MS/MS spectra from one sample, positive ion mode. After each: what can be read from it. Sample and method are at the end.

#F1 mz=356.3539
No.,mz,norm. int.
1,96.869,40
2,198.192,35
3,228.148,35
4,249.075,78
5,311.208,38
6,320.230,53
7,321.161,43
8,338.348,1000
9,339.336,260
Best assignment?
Best ion formula, uncertain: C22H46NO2+. tR 1067 s.

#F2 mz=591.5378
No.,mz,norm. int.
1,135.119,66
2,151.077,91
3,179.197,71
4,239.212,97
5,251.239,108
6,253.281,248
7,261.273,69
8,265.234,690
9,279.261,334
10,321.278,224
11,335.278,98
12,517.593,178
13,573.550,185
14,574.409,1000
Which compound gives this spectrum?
Best ion formula, uncertain: C38H71O4+. Much of the strong signal is not assigned to this ion. tR 1071 s.

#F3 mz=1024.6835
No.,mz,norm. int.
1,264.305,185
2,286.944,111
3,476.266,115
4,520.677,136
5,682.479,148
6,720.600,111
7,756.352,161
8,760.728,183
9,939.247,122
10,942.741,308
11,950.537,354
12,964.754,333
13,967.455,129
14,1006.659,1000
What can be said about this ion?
Best ion formula, uncertain: C52H98NO18+. tR 1078 s.

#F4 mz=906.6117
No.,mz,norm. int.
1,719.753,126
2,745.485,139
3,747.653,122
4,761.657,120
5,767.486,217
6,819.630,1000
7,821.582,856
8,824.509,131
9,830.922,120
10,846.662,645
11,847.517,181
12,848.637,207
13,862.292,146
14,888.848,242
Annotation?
Best ion formula, uncertain: C47H89NO13P+. This scan alone may not settle the call. Much of the strong signal is not assigned to this ion. tR 1079 s.

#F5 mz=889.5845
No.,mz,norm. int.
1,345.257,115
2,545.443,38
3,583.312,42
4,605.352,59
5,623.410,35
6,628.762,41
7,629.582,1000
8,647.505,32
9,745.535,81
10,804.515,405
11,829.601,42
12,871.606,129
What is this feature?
Tentatively the lipid PI 38:3 (C47H85O13P, [M+H]+). This scan alone may not settle the call. tR 1081 s.
Peaks:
  345.257: C19H38O3P+

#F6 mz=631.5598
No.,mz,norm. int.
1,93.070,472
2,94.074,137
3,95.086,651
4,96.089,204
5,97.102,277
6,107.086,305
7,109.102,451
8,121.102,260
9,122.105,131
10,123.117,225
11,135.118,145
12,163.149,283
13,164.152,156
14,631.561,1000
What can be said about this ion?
Small ions: 163.149 C12H19+, 135.118 C10H15+, 123.117 C9H15+, 121.102 C9H13+, 109.102 C8H13+, 107.086 C8H11+, 97.102 C7H13+, 95.086 C7H11+, 93.070 C7H9+. tR 1083 s.

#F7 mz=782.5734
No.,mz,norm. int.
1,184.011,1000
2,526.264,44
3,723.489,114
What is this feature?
Best ion formula, uncertain: C44H81NO8P+. tR 1088 s.

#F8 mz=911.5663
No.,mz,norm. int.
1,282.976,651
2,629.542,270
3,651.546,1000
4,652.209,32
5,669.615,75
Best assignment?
Ion C47H85NaO13P+, likely [M+Na]+ of C47H85O13P; structure open. This scan alone may not settle the call. tR 1090 s.
Peaks:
  651.546: C36H75O9+

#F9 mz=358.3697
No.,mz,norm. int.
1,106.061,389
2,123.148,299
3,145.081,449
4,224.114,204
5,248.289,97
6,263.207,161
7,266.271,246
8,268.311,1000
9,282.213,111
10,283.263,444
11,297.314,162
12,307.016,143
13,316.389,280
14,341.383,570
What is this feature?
Best ion formula, uncertain: C22H48NO2+. tR 1095 s.

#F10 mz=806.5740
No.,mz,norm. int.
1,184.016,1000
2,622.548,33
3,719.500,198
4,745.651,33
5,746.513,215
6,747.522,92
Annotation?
Best ion formula, uncertain: C46H81NO8P+. This scan alone may not settle the call. tR 1098 s.
Peaks:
  184.016: C7H7NO3P+

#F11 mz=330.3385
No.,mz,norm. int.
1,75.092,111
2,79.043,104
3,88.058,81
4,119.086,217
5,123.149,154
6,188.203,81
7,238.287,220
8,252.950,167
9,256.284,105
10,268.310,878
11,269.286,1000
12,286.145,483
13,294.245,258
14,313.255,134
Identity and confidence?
Ion formula C20H44NO2+; adduct and structure open. Much of the strong signal is not assigned to this ion. tR 1100 s.

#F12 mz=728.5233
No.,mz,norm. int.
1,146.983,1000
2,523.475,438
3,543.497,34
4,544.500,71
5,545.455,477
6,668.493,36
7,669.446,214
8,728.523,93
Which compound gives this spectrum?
Ion C38H76NNaO8P+, likely [M+Na]+ of C38H76NO8P; structure open. tR 1110 s.
Peaks:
  146.983: C2H5NaO4P+
  523.475: C33H63O4+
  545.455: C33H62NaO4+
  728.523: C38H76NNaO8P+ precursor

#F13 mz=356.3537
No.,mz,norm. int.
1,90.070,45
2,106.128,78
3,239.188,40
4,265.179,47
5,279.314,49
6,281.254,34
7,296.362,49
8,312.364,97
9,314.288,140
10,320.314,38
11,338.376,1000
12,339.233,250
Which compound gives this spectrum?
Best ion formula, uncertain: C22H46NO2+. Much of the strong signal is not assigned to this ion. tR 1113 s.

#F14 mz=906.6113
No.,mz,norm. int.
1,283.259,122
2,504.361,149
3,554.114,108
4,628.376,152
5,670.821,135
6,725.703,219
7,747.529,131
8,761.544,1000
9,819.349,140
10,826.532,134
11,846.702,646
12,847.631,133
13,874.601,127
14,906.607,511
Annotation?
Best ion formula, uncertain: C47H89NO13P+. tR 1115 s.

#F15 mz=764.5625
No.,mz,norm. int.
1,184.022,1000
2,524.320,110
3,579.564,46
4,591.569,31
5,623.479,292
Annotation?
Best ion formula, uncertain: C44H79NO7P+. Much of the strong signal is not assigned to this ion. tR 1117 s.

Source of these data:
Organism or sample type: Homo sapiens
Acquired on: LTQ Orbitrap Velos
Preparation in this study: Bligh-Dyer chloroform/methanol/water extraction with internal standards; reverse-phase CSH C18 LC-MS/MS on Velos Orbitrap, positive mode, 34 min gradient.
Run details: time: 48 h; strain: HEK293T; material: cells; treatment: viral protein NSP2 plasmid
Project: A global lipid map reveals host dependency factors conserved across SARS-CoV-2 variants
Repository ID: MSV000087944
